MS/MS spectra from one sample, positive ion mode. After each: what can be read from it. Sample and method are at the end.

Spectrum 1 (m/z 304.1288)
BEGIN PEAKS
83.0605 / 31
84.0445 / 57 (C4H6NO+)
85.0285 / 92 (C4H5O2+)
101.0710 / 31
129.0659 / 139 (C5H9N2O2+)
130.0506 / 195 (C5H8NO3+ from *C(CCC(N)=O)C(=O)O)
130.0651 / 999 (C9H8N+ indolylmethyl (quinolinium))
131.0686 / 35
147.0764 / 177 (C5H11N2O3+ from *NC(CCC(N)=O)C(=O)O)
158.0602 / 115 (C10H8NO+ from *C(=O)Cc1c[nH]c2ccccc12)
175.0864 / 56 (C10H11N2O+ from *NC(=O)Cc1c[nH]c2ccccc12)
213.1024 / 22
241.0971 / 45 (C14H13N2O2+)
END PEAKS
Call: Likely indol-3-ylacetylglutamine, NC(=O)CCC(NC(=O)Cc1c[nH]c2ccccc12)C(=O)O (C15H17N3O4, [M+H]+). Class: Carboxylic acids and derivatives. Confidence 0.72. Retention time: 1.9 min.
Candidates for C15H17N3O4 [M+H]+, with the chance of each: indol-3-ylacetylglutamine, NC(=O)CCC(NC(=O)Cc1c[nH]c2ccccc12)C(=O)O: 72% | none of these: 28%

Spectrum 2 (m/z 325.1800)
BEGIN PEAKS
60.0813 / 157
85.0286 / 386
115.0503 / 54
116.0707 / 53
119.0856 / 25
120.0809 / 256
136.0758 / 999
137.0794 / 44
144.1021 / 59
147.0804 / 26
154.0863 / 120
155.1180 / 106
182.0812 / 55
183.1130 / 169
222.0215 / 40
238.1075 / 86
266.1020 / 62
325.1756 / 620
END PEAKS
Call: By mass alone: 144.1021 C7H14NO2+, 120.0809 C8H10N+, 116.0707 C5H10NO2+, 115.0503 C4H7N2O2+, 85.0286 C4H5O2+, 60.0813 C3H10N+. Retention time: 1.9 min.

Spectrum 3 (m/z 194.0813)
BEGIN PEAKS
76.0396 / 665 (C2H6NO2+)
91.0543 / 999 (C7H7+ benzyl/tropylium)
92.0576 / 29
105.0336 / 56 (C7H5O+)
105.0700 / 36
119.0492 / 369 (C8H7O+ from *C(=O)Cc1ccccc1)
119.0854 / 28
133.0649 / 34
133.1012 / 81
135.0441 / 23
145.0284 / 37
147.0637 / 42
147.1168 / 23
149.0711 / 26
165.1024 / 30
177.0547 / 88 (C10H9O3+)
181.0608 / 21
194.0812 / 33 (C10H12NO3+ (precursor))
END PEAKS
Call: Likely Phenylacetylglycine, O=C(O)CNC(=O)Cc1ccccc1 (C10H11NO3, [M+H]+). Class: Carboxylic acids and derivatives. Confidence 0.86. Retention time: 1.9 min.
Candidates for C10H11NO3 [M+H]+, with the chance of each: Phenylacetylglycine, O=C(O)CNC(=O)Cc1ccccc1: 86% | none of these: 14%

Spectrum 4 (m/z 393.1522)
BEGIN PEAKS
149.0745 / 42
204.0882 / 84 (C9H10N5O+)
216.0883 / 999 (C10H10N5O+)
217.0921 / 41
230.1038 / 84
240.0880 / 312
241.0929 / 22
246.0986 / 65
258.0984 / 41
268.0826 / 63
272.1140 / 51
300.1087 / 863 (C14H14N5O3+)
301.1115 / 53
333.1299 / 36
343.1154 / 33
361.1259 / 64 (C15H17N6O5+)
375.1419 / 49 (C16H19N6O5+)
393.1517 / 279 (C16H21N6O6+ (precursor))
END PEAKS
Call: Tentatively COC(=O)NC(C(=O)OC)C(O)Cc1c(C)nc2n(C)c3nc[nH]c3c(=O)n12 (C16H20N6O6, [M+H]+). Class: Carboxylic acids and derivatives. Confidence 0.67. Retention time: 2.0 min.
Candidates for C16H20N6O6 [M+H]+, with the chance of each: COC(=O)NC(C(=O)OC)C(O)Cc1c(C)nc2n(C)c3nc[nH]c3c(=O)n12: 67% | COC(=O)NC(CC(O)c1c(C)nc2n(C)c3nc[nH]c3c(=O)n12)C(=O)OC (in silico): 3% | none of these: 30%

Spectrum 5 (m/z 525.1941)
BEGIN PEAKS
57.0340 / 53 (C3H5O+)
85.0286 / 44 (C4H5O2+)
115.0391 / 38
133.0497 / 43 (C5H9O4+)
204.0881 / 88 (C9H10N5O+)
216.0883 / 999 (C10H10N5O+)
230.1038 / 88 (C11H12N5O+)
240.0881 / 263
246.0986 / 48
258.0984 / 43
268.0828 / 66
272.1140 / 54
300.1087 / 956
301.1118 / 48
333.1302 / 44
361.1259 / 170
375.1414 / 95
393.1520 / 610 (C16H21N6O6+)
END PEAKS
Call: Tentatively COC(=O)NC(C(=O)OC)C(O)Cc1c(C)nc2n(C)c3c(ncn3C3OC(CO)C(O)C3O)c(=O)n12 (C21H28N6O10, [M+H]+). Class: Purine nucleosides. Confidence 0.59. Retention time: 2.0 min.
Candidates for C21H28N6O10 [M+H]+, with the chance of each: COC(=O)NC(C(=O)OC)C(O)Cc1c(C)nc2n(C)c3c(ncn3C3OC(CO)C(O)C3O)c(=O)n12: 59% | none of these: 41%

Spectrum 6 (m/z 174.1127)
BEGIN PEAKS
69.0702 / 28
86.0966 / 999 (C5H12N+)
87.0998 / 23
128.1070 / 389 (C7H14NO+)
132.1019 / 205 (C6H14NO2+)
146.0601 / 50
END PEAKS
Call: Tentatively N-acetyl-l-leucine, CC(=O)NC(CC(C)C)C(=O)O or a related isomer (C8H15NO3, [M+H]+). Class: Carboxylic acids and derivatives. Confidence 0.64. Retention time: 2.0 min.
Candidates for C8H15NO3 [M+H]+, with the chance of each: N-acetyl-l-leucine, CC(=O)NC(CC(C)C)C(=O)O: 64% | N-Acetyl-allo-isoleucine, CCC(C)C(NC(C)=O)C(=O)O: 6% | N-acetyl-d-norleucine, CCCCC(NC(C)=O)C(=O)O: 6% | none of these: 24%

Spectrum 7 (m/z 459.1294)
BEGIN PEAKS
182.0497 / 619 (C6H8N5S+)
208.0290 / 999 (C7H6N5OS+)
209.0319 / 41
327.0869 / 520 (C11H15N6O4S+ from *n1cnc2c(NC(=O)NC(C(=O)O)C(C)O)nc(SC)nc21)
328.0895 / 38
END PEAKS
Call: Likely CSc1nc(NC(=O)NC(C(=O)O)C(C)O)c2ncn(C3OC(CO)C(O)C3O)c2n1 (C16H22N6O8S, [M+H]+). Class: Purine nucleosides. Confidence 0.74. Retention time: 2.0 min.
Candidates for C16H22N6O8S [M+H]+, with the chance of each: CSc1nc(NC(=O)NC(C(=O)O)C(C)O)c2ncn(C3OC(CO)C(O)C3O)c2n1: 74% | none of these: 26%

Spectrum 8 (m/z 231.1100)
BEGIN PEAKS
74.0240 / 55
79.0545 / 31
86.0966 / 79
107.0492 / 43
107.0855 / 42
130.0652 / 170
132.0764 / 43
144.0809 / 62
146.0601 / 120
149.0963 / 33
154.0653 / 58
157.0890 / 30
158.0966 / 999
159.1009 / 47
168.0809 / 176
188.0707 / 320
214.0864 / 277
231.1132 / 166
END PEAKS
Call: By mass alone: 86.0966 C5H12N+, 74.0240 C2H4NO2+. Retention time: 2.0 min.

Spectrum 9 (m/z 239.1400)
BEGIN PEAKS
74.0603 / 80 (C3H8NO+)
82.0654 / 152 (C5H8N+)
84.0810 / 303 (C5H10N+)
91.0543 / 122 (C7H7+)
102.0550 / 105 (C4H8NO2+)
120.0656 / 141 (C4H10NO3+)
130.0864 / 161 (C6H12NO2+)
134.0965 / 209 (C9H12N+)
148.1122 / 584 (C10H14N+)
165.0551 / 112 (C9H9O3+)
166.1228 / 84 (C10H16NO+)
175.1232 / 999 (C11H15N2+)
179.0701 / 67 (C10H11O3+)
193.1010 / 120
193.1340 / 129 (C11H17N2O+)
197.1293 / 68 (C10H17N2O2+)
211.1443 / 715 (C11H19N2O2+)
239.1391 / 312 (C12H19N2O3+ (precursor))
END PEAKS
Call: Ion formula probably C12H19N2O3+. Class: Carboxylic acids and derivatives. Confidence 0.82. Retention time: 2.0 min.
Candidates for C12H18N2O3 [M+H]+, with the chance of each: 2-amino-6-(2-formyl-5-methylpyrrol-1-yl)hexanoic acid, Cc1ccc(C=O)n1CCCCC(N)C(=O)O (in silico): 19% | none of these: 81%

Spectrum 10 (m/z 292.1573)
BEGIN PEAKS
60.0813 / 94 (C3H10N+)
85.0286 / 126 (C4H5O2+)
89.0420 / 999 (C4H9S+)
130.0863 / 41 (C6H12NO2+)
131.0526 / 25
144.1020 / 25
145.0496 / 30
182.1289 / 63
185.0810 / 45 (C9H13O4+)
233.0844 / 49 (C10H17O4S+)
292.1574 / 588 (C13H26NO4S+ (precursor))
END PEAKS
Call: Ion formula probably C13H26NO4S+. A better scan would help confirm this. Confidence 0.76. Retention time: 2.0 min.

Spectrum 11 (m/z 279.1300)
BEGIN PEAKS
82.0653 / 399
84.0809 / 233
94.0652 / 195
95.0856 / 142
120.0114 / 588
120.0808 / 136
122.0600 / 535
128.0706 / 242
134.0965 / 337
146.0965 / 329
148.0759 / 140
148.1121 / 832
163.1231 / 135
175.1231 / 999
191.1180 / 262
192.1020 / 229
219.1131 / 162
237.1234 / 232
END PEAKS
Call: By mass alone: 163.1231 C10H15N2+, 148.1121 C10H14N+, 134.0965 C9H12N+, 120.0808 C8H10N+, 95.0856 C7H11+, 94.0652 C6H8N+, 84.0809 C5H10N+, 82.0653 C5H8N+. Retention time: 2.0 min.

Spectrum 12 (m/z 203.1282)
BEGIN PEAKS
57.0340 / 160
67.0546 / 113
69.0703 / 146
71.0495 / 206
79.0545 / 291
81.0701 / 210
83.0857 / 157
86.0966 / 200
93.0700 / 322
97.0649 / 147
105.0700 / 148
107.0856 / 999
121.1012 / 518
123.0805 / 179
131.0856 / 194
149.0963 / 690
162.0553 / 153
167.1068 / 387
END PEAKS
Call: Mass differences fit 2 H2O to 167.1068, 3 H2O to 149.0963. By mass alone: 97.0649 C6H9O+, 86.0966 C5H12N+, 83.0857 C6H11+, 81.0701 C6H9+, 71.0495 C4H7O+, 69.0703 C5H9+, 67.0546 C5H7+, 57.0340 C3H5O+. Retention time: 2.0 min.

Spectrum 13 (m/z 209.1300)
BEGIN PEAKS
69.0702 / 170 (C5H9+)
71.0495 / 116 (C4H7O+)
109.0648 / 187 (C7H9O+)
113.0709 / 410 (C5H9N2O+)
114.0550 / 76 (C5H8NO2+)
124.1121 / 206 (C8H14N+)
131.0855 / 74 (C10H11+)
135.0441 / 999 (C8H7O2+)
140.0343 / 137
149.0599 / 100 (C9H9O2+)
149.0962 / 167 (C10H13O+)
153.1387 / 933 (C9H17N2+)
154.0499 / 121
163.1120 / 80
165.1024 / 118 (C9H13N2O+)
181.1336 / 730 (C10H17N2O+)
191.1064 / 90
209.1304 / 304 (C11H17N2O2+ (precursor))
END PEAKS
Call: Ion formula probably C11H17N2O2+. Confidence 0.78. Retention time: 2.0 min.

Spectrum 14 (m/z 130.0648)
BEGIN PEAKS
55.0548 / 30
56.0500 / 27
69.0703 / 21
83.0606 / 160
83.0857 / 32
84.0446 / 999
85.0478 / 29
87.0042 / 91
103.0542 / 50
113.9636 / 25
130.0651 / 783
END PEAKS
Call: Ion formula probably C9H8N+. May be an in-source fragment. Much of the strong signal is not assigned to this ion. Retention time: 2.0 min.

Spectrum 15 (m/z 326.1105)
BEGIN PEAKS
60.0813 / 152 (C3H10N+)
84.0810 / 212 (C5H10N+)
85.0286 / 609 (C4H5O2+)
97.1013 / 218 (C7H13+)
115.1119 / 298
119.0855 / 110 (C9H11+)
120.0809 / 146 (C8H10N+)
123.0529 / 152 (C4H8N2NaO+)
127.1230 / 103
136.0758 / 545 (C8H10NO+)
141.0183 / 226 (C6H5O4+)
152.0320 / 125 (C5H7NNaO3+)
165.0911 / 145 (C10H13O2+)
182.0497 / 330
191.0816 / 326 (C10H11N2O2+)
208.0289 / 459
309.0841 / 237 (C15H14N2NaO4+)
326.1109 / 999 (C15H17N3NaO4+ (precursor))
END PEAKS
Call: Tentatively indol-3-ylacetylglutamine, NC(=O)CCC(NC(=O)Cc1c[nH]c2ccccc12)C(=O)O or a related isomer (C15H17N3O4, [M+Na]+). Class: Carboxylic acids and derivatives. Confidence 0.51. Retention time: 2.0 min.
Candidates for C15H17N3O4 [M+Na]+, with the chance of each: indol-3-ylacetylglutamine, NC(=O)CCC(NC(=O)Cc1c[nH]c2ccccc12)C(=O)O: 39% | none of these: 61%

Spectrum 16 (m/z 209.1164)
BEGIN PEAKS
71.0485 / 78 (C4H7O+)
109.0649 / 137 (C7H9O+)
113.0703 / 77
120.0809 / 52
121.1012 / 42 (C9H13+)
124.1122 / 105
131.0856 / 45 (C10H11+)
135.0441 / 999 (C8H7O2+)
140.0343 / 78
145.1013 / 50 (C11H13+)
149.0598 / 66 (C9H9O2+)
149.0962 / 96 (C10H13O+)
153.1387 / 498
154.0499 / 66
163.0325 / 48
163.1121 / 60 (C11H15O+)
181.1337 / 339
191.1067 / 64 (C12H15O2+)
END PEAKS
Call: Ion formula probably C12H17O3+. Confidence 0.87. Retention time: 2.0 min.

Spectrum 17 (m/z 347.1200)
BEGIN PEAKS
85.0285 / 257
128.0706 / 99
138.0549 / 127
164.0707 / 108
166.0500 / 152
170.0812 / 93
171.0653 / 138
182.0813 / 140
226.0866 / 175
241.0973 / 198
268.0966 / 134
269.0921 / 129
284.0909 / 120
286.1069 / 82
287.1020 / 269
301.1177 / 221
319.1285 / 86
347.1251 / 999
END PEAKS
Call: By mass alone: 85.0285 C4H5O2+. Retention time: 2.1 min.

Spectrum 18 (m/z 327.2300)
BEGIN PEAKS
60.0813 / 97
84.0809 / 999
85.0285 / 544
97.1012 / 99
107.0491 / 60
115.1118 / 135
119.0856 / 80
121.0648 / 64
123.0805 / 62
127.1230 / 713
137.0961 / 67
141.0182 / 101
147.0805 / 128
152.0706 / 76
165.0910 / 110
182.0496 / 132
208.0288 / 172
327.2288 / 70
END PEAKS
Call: By mass alone: 127.1230 C7H15N2+, 119.0856 C9H11+, 97.1012 C7H13+, 85.0285 C4H5O2+, 84.0809 C5H10N+, 60.0813 C3H10N+. Retention time: 2.1 min.

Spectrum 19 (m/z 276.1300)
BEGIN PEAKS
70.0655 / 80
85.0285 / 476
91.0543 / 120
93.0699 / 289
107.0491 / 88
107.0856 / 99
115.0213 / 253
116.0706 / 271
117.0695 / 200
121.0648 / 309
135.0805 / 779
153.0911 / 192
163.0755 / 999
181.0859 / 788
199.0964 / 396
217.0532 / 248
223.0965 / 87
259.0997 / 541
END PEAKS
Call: By mass alone: 117.0695 C9H9+, 116.0706 C5H10NO2+, 107.0856 C8H11+, 93.0699 C7H9+, 91.0543 C7H7+, 85.0285 C4H5O2+, 70.0655 C4H8N+. Retention time: 2.1 min.

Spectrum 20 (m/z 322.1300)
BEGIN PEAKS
81.0701 / 77 (C6H9+)
88.0394 / 69 (C3H6NO2+)
95.0856 / 124 (C7H11+)
96.0445 / 999 (C5H6NO+)
97.0649 / 126 (C6H9O+)
119.0856 / 121 (C9H11+)
120.0809 / 218 (C8H10N+)
122.0271 / 161 (C3H8NO2S+)
123.0805 / 200 (C8H11O+)
130.0500 / 171 (C5H8NO3+)
137.0963 / 155 (C9H13O+)
141.0911 / 278 (C8H13O2+)
165.0912 / 98 (C10H13O2+)
166.0862 / 84 (C9H12NO2+)
183.1016 / 71 (C10H15O3+)
199.0782 / 78 (C10H15O2S+)
201.1124 / 77 (C10H17O4+)
217.0893 / 195 (C10H17O3S+)
END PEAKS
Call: Likely formula C13H23NO6S ([M+H]+, ion C13H24NO6S+). A better scan would help confirm this. Confidence 0.77. Retention time: 2.1 min.

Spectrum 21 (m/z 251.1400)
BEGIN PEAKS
84.0810 / 257 (C5H10N+)
94.0652 / 176 (C6H8N+)
120.0809 / 112 (C8H10N+)
121.0649 / 74 (C8H9O+)
130.0863 / 84 (C6H12NO2+)
134.0965 / 169 (C9H12N+)
145.0285 / 308
146.0964 / 236 (C10H12N+)
148.0757 / 166 (C9H10NO+)
148.1122 / 697 (C10H14N+)
176.0708 / 144 (C10H10NO2+)
177.0548 / 999 (C10H9O3+)
187.1117 / 99
192.1020 / 446 (C11H14NO2+)
205.1208 / 73
215.1073 / 91
233.1172 / 115
251.1402 / 585 (C13H19N2O3+ (precursor))
END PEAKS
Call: Ion formula probably C13H19N2O3+. Confidence 0.67. Retention time: 2.1 min.
Candidates for C13H18N2O3 [M+H]+, with the chance of each: COc1cc(C=CC(=O)NCCCN)ccc1O: 33% | none of these: 67%

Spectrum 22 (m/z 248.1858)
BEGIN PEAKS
60.0449 / 930 (C2H6NO+)
70.0655 / 154 (C4H8N+)
81.0701 / 258 (C6H9+)
84.0446 / 748 (C4H6NO+)
91.0543 / 718 (C7H7+)
93.0700 / 207 (C7H9+)
95.0856 / 192 (C7H11+)
102.0551 / 425 (C4H8NO2+)
107.0857 / 169 (C8H11+)
129.0657 / 314
130.0500 / 538 (C5H8NO3+)
136.0757 / 289 (C8H10NO+)
167.1067 / 146 (C10H15O2+)
182.1540 / 161 (C11H20NO+)
194.1540 / 501 (C12H20NO+)
212.1646 / 416 (C12H22NO2+)
230.1752 / 678 (C12H24NO3+)
248.1858 / 999 (C12H26NO4+ (precursor))
END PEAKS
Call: A weak lead: SPB 12:1;O4, C12H25NO4, [M+H]+. Confidence 0.56. Retention time: 2.1 min.

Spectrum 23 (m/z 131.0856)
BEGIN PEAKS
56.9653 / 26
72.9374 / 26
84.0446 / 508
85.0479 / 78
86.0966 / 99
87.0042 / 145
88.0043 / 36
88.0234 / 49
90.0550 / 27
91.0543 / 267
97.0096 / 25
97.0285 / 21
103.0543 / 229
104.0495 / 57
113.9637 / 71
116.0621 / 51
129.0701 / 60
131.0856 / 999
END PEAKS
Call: Mass differences fit C2H4 to 103.0543. By mass alone: 129.0701 C10H9+, 103.0543 C8H7+, 91.0543 C7H7+. Retention time: 2.1 min.

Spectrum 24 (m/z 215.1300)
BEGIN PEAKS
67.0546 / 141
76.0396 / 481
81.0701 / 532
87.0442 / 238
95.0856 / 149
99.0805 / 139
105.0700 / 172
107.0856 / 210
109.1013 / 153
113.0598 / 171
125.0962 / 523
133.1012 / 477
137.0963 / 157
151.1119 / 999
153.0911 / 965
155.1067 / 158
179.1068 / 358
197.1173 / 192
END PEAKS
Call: By mass alone: 151.1119 C10H15O+, 137.0963 C9H13O+, 109.1013 C8H13+, 107.0856 C8H11+, 95.0856 C7H11+, 81.0701 C6H9+, 67.0546 C5H7+. Retention time: 2.1 min.

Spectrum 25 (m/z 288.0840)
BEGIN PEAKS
57.0340 / 291 (C3H5O+)
81.0701 / 226 (C6H9+)
84.0810 / 243 (C5H10N+)
93.0700 / 196 (C7H9+)
95.0856 / 200 (C7H11+)
99.0442 / 176 (C5H7O2+)
107.0856 / 522 (C8H11+)
125.0962 / 534 (C8H13O+)
130.0501 / 274 (C5H8NO3+)
141.0911 / 311 (C8H13O2+)
149.0963 / 306 (C10H13O+)
170.0601 / 342 (C11H8NO+)
223.0955 / 238 (C12H15O4+)
224.1644 / 205
228.1597 / 957
235.1330 / 216
242.1749 / 226
288.0836 / 999 (C13H15NNaO5+ (precursor))
END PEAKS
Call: Ion formula probably C13H15NNaO5+. This ion alone may not settle the call. Confidence 0.78. Retention time: 2.1 min.

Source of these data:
Species: Homo sapiens
Mass spectrometer: Q Exactive
Run details: method: C18 positive ESI, Q Exactive; clinical group: healthy; material: urine; extract: methanol
Project: Amerindians UrbanizationGradient
Keywords: feces, urine, skin, urban
MassIVE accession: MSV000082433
